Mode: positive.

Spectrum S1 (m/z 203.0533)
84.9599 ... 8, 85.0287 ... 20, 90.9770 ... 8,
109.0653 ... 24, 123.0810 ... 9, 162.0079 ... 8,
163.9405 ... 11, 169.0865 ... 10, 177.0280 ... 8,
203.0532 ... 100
Tentative composition C6H12NaO6+. Elutes at 47 s.

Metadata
Organism: Homo sapiens
Acquired on: Q Exactive
Material: serum
Dataset: U19 T1000 Serum Untargeted Metabolomics
Repository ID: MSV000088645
